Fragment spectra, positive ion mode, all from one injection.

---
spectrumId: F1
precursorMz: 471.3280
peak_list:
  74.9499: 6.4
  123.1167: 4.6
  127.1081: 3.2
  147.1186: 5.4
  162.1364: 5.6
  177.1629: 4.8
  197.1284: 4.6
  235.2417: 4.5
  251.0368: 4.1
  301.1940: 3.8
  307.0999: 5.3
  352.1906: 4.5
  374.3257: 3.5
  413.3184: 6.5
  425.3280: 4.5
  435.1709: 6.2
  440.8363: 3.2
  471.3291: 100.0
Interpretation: Tentative composition C24H48NaO7+. Another ion of the same compound would help confirm this. It comes off at 436 s.

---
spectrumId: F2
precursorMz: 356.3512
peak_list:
  83.0849: 22.1  # C6H11+
  90.0535: 11.3
  93.0703: 6.5  # C7H9+
  95.0872: 9.4
  113.0775: 7.2
  121.0691: 7.0
  129.0719: 7.2
  135.1202: 12.0
  153.1485: 6.7
  226.2115: 7.2
  237.2233: 7.7
  279.2619: 8.2
  314.2969: 6.2
  321.3136: 14.2  # C22H41O+
  331.3121: 6.2
  332.3039: 7.2
  338.3432: 100.0  # C22H44NO+
  339.3425: 22.1
Interpretation: C22H46NO2+; most likely C22H45NO2 as [M+H]+. No structure assigned. It comes off at 425 s.

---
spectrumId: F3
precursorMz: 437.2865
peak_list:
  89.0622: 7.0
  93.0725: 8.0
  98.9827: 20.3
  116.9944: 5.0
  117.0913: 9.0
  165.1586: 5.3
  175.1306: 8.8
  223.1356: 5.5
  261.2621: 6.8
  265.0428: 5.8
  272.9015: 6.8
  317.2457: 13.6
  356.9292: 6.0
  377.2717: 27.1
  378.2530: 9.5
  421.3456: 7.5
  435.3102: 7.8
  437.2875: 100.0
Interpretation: Tentative composition C23H42NaO6+. This scan alone may not settle the call. It comes off at 436 s.

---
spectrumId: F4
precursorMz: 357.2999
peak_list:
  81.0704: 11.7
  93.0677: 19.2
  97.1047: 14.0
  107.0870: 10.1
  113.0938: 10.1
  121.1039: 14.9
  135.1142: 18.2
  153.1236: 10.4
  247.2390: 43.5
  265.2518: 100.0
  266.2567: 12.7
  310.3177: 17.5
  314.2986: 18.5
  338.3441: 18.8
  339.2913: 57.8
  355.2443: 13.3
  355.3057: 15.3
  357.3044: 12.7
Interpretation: The ion is C21H41O4+. Much of the strong signal is not assigned to this ion. It comes off at 433 s.

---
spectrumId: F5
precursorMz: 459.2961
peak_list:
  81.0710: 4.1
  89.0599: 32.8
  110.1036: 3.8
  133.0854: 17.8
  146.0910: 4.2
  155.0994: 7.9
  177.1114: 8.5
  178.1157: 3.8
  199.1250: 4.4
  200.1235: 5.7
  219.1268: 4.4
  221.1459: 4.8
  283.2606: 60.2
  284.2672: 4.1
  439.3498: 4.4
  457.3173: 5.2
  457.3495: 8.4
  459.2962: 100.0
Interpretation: Tentative composition C28H40N2NaO2+. Another ion of the same compound would help confirm this. It comes off at 443 s.

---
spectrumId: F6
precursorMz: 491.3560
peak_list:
  103.0359: 4.6
  121.0865: 4.2  # C5H13O3+
  131.0678: 5.2
  133.0842: 10.4
  155.0985: 8.6
  165.1682: 6.9
  178.0735: 4.2
  217.9598: 4.3
  229.1262: 4.6
  235.1234: 4.5
  254.1416: 4.9
  255.2310: 9.1  # C16H31O2+
  283.2631: 100.0  # C18H35O2+
  284.2650: 49.5
  285.2807: 5.3
  287.2344: 4.2
  309.2820: 17.8
  437.2974: 5.5
Interpretation: Tentatively CCCCCCCCCCCCCCCC(=O)OCCOCCOCCOCCOCC(=O)O or a related isomer (C26H50O8, [M+H]+). This scan alone may not settle the call. It comes off at 448 s.
Candidates for C26H50O8 [M+H]+, with the chance of each: CCCCCCCCCCCCCCCC(=O)OCCOCCOCCOCCOCC(=O)O 0.67; other 0.33

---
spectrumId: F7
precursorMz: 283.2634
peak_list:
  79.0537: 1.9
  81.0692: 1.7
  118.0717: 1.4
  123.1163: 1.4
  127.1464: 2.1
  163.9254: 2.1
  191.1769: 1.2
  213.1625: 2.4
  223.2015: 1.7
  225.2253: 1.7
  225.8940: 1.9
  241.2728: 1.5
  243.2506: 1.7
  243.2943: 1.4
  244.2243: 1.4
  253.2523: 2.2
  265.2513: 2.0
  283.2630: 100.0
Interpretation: The ion is C18H35O2+. Possibly formed in the source. It comes off at 450 s.

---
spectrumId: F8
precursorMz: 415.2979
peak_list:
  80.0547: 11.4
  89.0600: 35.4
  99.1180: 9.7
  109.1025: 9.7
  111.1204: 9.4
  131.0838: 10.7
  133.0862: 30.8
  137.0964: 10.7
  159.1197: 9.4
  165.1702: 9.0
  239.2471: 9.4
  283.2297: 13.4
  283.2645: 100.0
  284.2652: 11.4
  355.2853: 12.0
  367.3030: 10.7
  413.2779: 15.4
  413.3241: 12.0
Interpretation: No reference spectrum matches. Formula: undetermined. Low-mass fragments fit 137.0964 C9H13O+, 133.0862 C6H13O3+, 89.0600 C4H9O2+. It comes off at 444 s.

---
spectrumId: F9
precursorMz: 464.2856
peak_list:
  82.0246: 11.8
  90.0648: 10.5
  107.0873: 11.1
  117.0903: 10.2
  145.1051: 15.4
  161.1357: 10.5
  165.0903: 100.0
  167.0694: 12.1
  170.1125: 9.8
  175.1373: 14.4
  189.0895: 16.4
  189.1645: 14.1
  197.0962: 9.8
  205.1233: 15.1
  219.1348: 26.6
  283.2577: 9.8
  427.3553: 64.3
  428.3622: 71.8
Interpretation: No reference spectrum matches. Formula: undetermined. It comes off at 446 s.

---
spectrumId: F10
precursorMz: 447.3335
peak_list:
  89.0577: 6.6
  98.9802: 6.5
  123.1199: 4.9
  126.1002: 4.7
  163.0927: 7.3
  183.1781: 4.0
  209.1009: 4.6  # C8H17O6+
  241.2522: 5.5  # C16H33O+
  268.1756: 4.6
  283.1850: 4.6
  283.2631: 100.0  # C18H35O2+
  284.2681: 29.2
  299.7260: 4.6
  327.2591: 4.3
  427.3652: 6.9
  429.3225: 5.2  # C24H45O6+
  445.2355: 7.2
  445.3243: 5.2
Interpretation: Tentatively 2-[2-[2-(2-hexadecanoyloxyethoxy)ethoxy]ethoxy]acetic acid, CCCCCCCCCCCCCCCC(=O)OCCOCCOCCOCC(=O)O or a related isomer (C24H46O7, [M+H]+). It comes off at 451 s.
Candidates for C24H46O7 [M+H]+, with the chance of each: 2-[2-[2-(2-hexadecanoyloxyethoxy)ethoxy]ethoxy]acetic acid, CCCCCCCCCCCCCCCC(=O)OCCOCCOCCOCC(=O)O 0.64; CCCCCCCCCCCCCCCC(=O)OCCOCC(O)C1OCC(O)C1O 0.08; other 0.28

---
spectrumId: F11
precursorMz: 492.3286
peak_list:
  89.0578: 10.3
  90.0629: 5.1
  91.0768: 4.0
  123.1170: 8.3  # C9H15+
  133.0867: 7.9
  171.1391: 9.0
  177.1098: 7.0
  199.1685: 9.3  # C12H23O2+
  206.0544: 3.9
  254.1422: 6.8
  255.2317: 9.5  # C16H31O2+
  283.2632: 100.0  # C18H35O2+
  284.2653: 16.9
  285.2631: 4.6
  307.2156: 6.9
  489.3381: 5.1
  490.3936: 7.1
  490.8063: 4.5
Interpretation: Tentative composition C28H46NO6+. This scan alone may not settle the call. It comes off at 440 s.

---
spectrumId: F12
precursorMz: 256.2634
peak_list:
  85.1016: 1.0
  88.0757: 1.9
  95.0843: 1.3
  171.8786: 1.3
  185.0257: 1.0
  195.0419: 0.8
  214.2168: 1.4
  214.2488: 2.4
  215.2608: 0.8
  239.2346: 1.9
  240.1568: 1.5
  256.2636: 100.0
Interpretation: C16H34NO+; most likely C16H33NO as [M+H]+. No structure assigned. It comes off at 421 s.

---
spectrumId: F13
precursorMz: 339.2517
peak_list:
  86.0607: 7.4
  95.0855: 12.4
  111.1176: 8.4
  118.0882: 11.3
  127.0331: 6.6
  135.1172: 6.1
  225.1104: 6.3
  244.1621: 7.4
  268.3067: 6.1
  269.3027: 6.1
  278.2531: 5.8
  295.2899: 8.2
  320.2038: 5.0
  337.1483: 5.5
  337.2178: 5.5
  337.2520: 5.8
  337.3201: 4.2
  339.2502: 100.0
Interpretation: Tentative composition C18H36NaO4+. This scan alone may not settle the call. It comes off at 421 s.

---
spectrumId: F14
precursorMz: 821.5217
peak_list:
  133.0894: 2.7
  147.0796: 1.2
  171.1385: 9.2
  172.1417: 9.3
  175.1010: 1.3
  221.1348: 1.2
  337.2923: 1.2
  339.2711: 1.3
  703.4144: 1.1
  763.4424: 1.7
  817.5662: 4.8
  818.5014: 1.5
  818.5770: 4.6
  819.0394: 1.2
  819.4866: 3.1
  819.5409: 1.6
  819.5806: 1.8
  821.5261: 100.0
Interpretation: Tentative composition C40H78NaO15+. This scan alone may not settle the call. It comes off at 419 s.

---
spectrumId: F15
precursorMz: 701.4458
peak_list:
  133.0875: 6.2
  144.0724: 2.8
  159.1158: 3.0  # C12H15+
  177.1124: 6.7  # C8H17O4+
  199.1314: 11.0  # C11H19O3+
  200.1011: 2.9
  215.1282: 7.6  # C11H19O4+
  228.2050: 3.6
  247.2018: 3.1  # C15H28NaO+
  255.2325: 4.4  # C16H31O2+
  447.2185: 5.0  # C19H36NaO10+
  475.2504: 4.0
  514.3425: 3.1
  547.3094: 10.6
  563.3022: 15.7
  698.4123: 2.9
  699.3809: 5.1
  701.4442: 100.0  # C35H66NaO12+ (precursor)
Interpretation: C35H66NaO12+; most likely C35H66O12 as [M+Na]+. No structure assigned. Another ion of the same compound would help confirm this. It comes off at 420 s.

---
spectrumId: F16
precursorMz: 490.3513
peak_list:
  85.1030: 6.4
  89.0590: 15.5
  90.0615: 5.8
  95.0834: 5.6
  133.0844: 14.1
  155.1021: 5.5
  162.1415: 5.8
  171.1402: 16.1
  177.1137: 9.1
  188.1033: 6.1
  195.1494: 5.8
  260.2179: 5.8
  283.2643: 100.0  # C18H35O2+
  283.3045: 6.1
  284.2653: 11.6
  333.1963: 8.1
  488.3091: 12.2
  488.7979: 8.4
Interpretation: Tentative composition C29H48NO5+. The call may need more than this one scan. It comes off at 440 s.

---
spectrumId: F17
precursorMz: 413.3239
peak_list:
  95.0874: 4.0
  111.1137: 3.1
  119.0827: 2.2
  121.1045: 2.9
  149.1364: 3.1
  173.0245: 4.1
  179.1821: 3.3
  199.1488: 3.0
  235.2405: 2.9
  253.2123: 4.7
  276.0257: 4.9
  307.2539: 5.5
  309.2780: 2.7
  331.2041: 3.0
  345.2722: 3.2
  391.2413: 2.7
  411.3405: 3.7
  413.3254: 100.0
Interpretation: Tentative composition C24H45O5+. This scan alone may not settle the call. It comes off at 438 s.

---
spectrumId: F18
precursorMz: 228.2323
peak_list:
  83.0859: 10.3  # C6H11+
  84.0796: 8.9  # C5H10N+
  85.1051: 4.2
  97.1004: 5.9  # C7H13+
  114.0888: 4.9
  184.9806: 3.7
  185.9199: 4.2
  187.0966: 4.5
  228.2325: 100.0  # C14H30NO+ (precursor)
Interpretation: Tentatively Tetradecanamide, CCCCCCCCCCCCCC(N)=O or a related isomer (C14H29NO, [M+H]+). It comes off at 431 s.
Candidates for C14H29NO [M+H]+, with the chance of each: Tetradecanamide, CCCCCCCCCCCCCC(N)=O 0.52; 2-ethyl-4,4,6-trimethyl-2-pentan-2-yl-1,3-oxazinane, CCCC(C)C1(CC)NC(C)(C)CC(C)O1 0.04; other 0.44

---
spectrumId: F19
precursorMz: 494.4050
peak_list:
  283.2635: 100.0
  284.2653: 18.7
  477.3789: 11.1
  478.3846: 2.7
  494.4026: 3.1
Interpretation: The ion is C26H56NO7+. Much of the strong signal is not assigned to this ion. It comes off at 455 s.

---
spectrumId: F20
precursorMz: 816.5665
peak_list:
  87.0428: 3.3
  131.0854: 2.8
  157.1197: 2.5
  171.1376: 100.0  # C10H19O2+
  172.1417: 11.7
  177.1124: 2.6
  199.1348: 3.3
  199.1674: 5.9
  215.1652: 3.7
  395.3288: 4.4  # C28H43O+
  458.3399: 2.7
  697.4122: 4.6
  757.4313: 2.8
  812.4413: 4.3
  813.5170: 2.7
  814.4397: 4.7
  814.5177: 2.5
  816.5656: 34.9  # C40H82NO15+ (precursor)
Interpretation: Tentatively CCCCCCCC(=O)OCCOCCOCCOCCOCCOCCOCCOCCOCCOCCOCCOCCOC(=O)CCCCCCC or a related isomer (C40H78O15, [M+NH4]+). This scan alone may not settle the call. It comes off at 420 s.
Candidates for C40H78O15 [M+NH4]+, with the chance of each: CCCCCCCC(=O)OCCOCCOCCOCCOCCOCCOCCOCCOCCOCCOCCOCCOC(=O)CCCCCCC 0.39; CCCCCCCCCC(=O)OCCOCCOCCOCCOCCOCCOCCOCCOCCOCCOCCOCCOC(=O)CCCCC 0.10; CCCCC(CC)C(=O)OCCOCCOCCOCCOCCOCCOCCOCCOCCOCCOCCOCCOC(=O)C(CC)CCCC 0.10; CCCCCCCC(=O)OCCOCCOCCOCCOCCOCCOCCOCCOCCOCCOCCOCCOC(=O)C(CC)CCCC 0.08; other 0.33

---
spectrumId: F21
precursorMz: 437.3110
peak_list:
  89.0589: 27.8  # C4H9O2+
  98.9809: 40.8
  113.1364: 9.9
  132.1043: 11.6
  133.0862: 29.2  # C6H13O3+
  155.1029: 25.0
  174.1106: 10.6
  177.1080: 22.5
  199.1240: 14.8
  227.2068: 9.9
  239.2351: 16.2  # C16H31O+
  283.2632: 100.0  # C18H35O2+
  284.2703: 41.5
  293.6837: 9.9
  307.6727: 12.0
  377.2677: 15.8
  378.2653: 18.0
  435.3745: 13.0
Interpretation: Tentative composition C22H45O8+. It comes off at 444 s.

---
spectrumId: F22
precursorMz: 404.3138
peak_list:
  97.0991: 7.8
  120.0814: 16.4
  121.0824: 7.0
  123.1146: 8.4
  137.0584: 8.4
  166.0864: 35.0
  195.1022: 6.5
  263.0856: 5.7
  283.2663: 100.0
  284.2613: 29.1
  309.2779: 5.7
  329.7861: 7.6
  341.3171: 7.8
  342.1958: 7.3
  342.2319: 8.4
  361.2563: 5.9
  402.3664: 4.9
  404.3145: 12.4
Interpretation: Tentative composition C25H42NO3+. This scan alone may not settle the call. Much of the strong signal is not assigned to this ion. It comes off at 452 s.

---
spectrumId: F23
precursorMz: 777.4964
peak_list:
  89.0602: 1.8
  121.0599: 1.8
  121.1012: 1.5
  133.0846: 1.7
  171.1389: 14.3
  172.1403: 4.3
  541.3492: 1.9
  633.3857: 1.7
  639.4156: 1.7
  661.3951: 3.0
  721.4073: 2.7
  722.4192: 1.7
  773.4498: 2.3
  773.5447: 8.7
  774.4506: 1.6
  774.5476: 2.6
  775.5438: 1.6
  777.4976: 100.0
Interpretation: Tentative composition C38H74NaO14+. This scan alone may not settle the call. It comes off at 420 s.

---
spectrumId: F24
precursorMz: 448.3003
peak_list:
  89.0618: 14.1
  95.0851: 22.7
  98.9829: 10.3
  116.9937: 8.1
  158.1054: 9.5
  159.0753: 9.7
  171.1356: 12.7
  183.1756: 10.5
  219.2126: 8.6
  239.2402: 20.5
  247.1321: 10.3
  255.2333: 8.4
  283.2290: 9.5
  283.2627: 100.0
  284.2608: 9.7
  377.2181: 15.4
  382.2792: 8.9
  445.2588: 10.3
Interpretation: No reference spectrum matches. Formula: undetermined. Low-mass fragments fit 159.0753 C6H11N2O3+, 95.0851 C7H11+. It comes off at 443 s.

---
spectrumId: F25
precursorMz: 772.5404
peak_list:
  89.0621: 5.4
  133.0867: 6.7
  166.0880: 2.1
  171.1387: 100.0  # C10H19O2+
  172.1432: 5.0
  177.1076: 2.0
  199.1203: 2.2
  215.1265: 2.8
  633.3752: 3.7
  769.4863: 3.5
  772.5458: 35.6  # C38H78NO14+ (precursor)
Interpretation: Tentatively CCCCCCCC(=O)OCCOCCOCCOCCOCCOCCOCCOCCOCCOCCOCCOC(=O)CCCCCCC or a related isomer (C38H74O14, [M+NH4]+). This scan alone may not settle the call. It comes off at 421 s.
Candidates for C38H74O14 [M+NH4]+, with the chance of each: CCCCCCCC(=O)OCCOCCOCCOCCOCCOCCOCCOCCOCCOCCOCCOC(=O)CCCCCCC 0.23; CCCCCCCCCC(=O)OCCOCCOCCOCCOCCOCCOCCOCCOCCOCCOCCOC(=O)CCCCC 0.19; CCCCCCCC(=O)OCCOCCOCCOCCOCCOCCOCCOCCOCCOCCOCCOC(=O)C(CC)CCCC 0.11; CCCCC(CC)C(=O)OCCOCCOCCOCCOCCOCCOCCOCCOCCOCCOCCOC(=O)C(CC)CCCC 0.04; other 0.43

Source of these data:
Organism: Homo sapiens
Mass spectrometer: maXis impact HD
Study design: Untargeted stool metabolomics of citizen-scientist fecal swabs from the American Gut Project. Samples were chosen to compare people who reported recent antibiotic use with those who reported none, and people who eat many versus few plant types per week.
Material: stool (fecal swab)
Method: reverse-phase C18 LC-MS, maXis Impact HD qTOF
Extract: 90% ethanol-water
Data set: American Gut Phase 1 - Metabolomics
